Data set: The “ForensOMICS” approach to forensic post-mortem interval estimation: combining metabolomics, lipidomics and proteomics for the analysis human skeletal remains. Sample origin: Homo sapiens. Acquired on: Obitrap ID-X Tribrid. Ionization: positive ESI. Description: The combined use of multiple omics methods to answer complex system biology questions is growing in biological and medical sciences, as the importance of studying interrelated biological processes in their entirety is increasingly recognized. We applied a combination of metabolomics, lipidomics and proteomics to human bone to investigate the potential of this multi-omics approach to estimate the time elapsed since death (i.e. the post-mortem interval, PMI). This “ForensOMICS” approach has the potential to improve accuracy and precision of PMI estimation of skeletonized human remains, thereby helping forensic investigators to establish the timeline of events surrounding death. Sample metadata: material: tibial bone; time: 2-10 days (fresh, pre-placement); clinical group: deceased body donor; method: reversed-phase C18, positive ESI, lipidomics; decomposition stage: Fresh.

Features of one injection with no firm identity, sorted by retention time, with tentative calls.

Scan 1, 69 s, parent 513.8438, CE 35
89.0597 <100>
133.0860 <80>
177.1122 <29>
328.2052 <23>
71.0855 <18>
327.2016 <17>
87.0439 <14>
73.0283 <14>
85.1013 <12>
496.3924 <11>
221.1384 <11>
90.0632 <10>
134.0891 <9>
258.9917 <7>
Reads as inorganic or metal-containing ion. A better scan would help confirm this. Estimated probability 0.76.

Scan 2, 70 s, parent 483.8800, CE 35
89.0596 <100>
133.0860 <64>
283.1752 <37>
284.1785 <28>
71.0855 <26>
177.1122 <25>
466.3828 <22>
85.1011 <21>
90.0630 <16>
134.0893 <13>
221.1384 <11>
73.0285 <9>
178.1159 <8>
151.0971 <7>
Fragments with one fitting formula: 89.0596 C4H9O2+, 85.1011 C6H13+, 73.0285 C3H5O2+, 71.0855 C5H11+. Possible markers: 89.0596 (polyethylene glycol unit). No confident formula. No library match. The spectrum may be mixed.

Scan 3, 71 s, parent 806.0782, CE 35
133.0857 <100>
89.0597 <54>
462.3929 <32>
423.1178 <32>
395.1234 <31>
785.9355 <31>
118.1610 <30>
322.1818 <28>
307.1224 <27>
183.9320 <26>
[M+K]+ of C21H36N7O16P3S; best candidate, uncertain: Coenzyme a, CC(C)(COP(=O)(O)OP(=O)(O)OCC1OC(n2cnc3c(N)ncnc32)C(O)C1OP(=O)(O)O)C(O)C(=O)NCCC(=O)NCCS. Estimated probability 0.55. The spectrum may be mixed.
Fragment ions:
89.0597 C4H9O2+
